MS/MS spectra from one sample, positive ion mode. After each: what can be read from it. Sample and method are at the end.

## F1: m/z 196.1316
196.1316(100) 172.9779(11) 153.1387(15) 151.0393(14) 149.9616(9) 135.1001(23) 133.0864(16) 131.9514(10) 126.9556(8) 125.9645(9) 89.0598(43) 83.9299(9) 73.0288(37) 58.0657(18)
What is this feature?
Tentative composition C9H19NNaO2+. This ion alone may not settle the call. It comes off at 2.4 min.

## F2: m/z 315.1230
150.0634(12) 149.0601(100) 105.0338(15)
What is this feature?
Tentatively Diethylene glycol dibenzoate, O=C(OCCOCCOC(=O)c1ccccc1)c1ccccc1 (C18H18O5, [M+H]+). Estimated probability 0.68. It comes off at 2.4 min.
Peaks: 105.0338: C7H5O+ | 149.0601: C9H9O2+
Possible structures for C18H18O5 [M+H]+ (probability): Diethylene glycol dibenzoate, O=C(OCCOCCOC(=O)c1ccccc1)c1ccccc1 0.68 | something else 0.32

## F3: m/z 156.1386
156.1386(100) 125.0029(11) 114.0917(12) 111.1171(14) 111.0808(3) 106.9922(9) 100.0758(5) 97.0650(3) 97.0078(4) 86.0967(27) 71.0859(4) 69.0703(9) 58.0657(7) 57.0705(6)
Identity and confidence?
Probably FA 9:1 amide, C9H17NO, as [M+H]+. Estimated probability 0.74. It comes off at 2.4 min.
Peaks: 57.0705: C4H9+ loss of C5H9NO | 58.0657: C3H8N+ loss of C6H10O | 69.0703: C5H9+ loss of C4H9NO | 71.0859: C5H11+ loss of C4H7NO | 86.0967: C5H12N+ loss of C4H6O | 97.0650: C6H9O+ loss of C3H9N | 100.0758: C5H10NO+ loss of C4H8 | 111.0808: C7H11O+ loss of C2H7N | 111.1171: C8H15+ loss of CH3NO | 114.0917: C6H12NO+ loss of C3H6 | 156.1386: precursor

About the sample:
Sample origin: Homo sapiens
MS platform: Q Exactive
Material: serum
Dataset: U19 T1000 Serum Untargeted Metabolomics
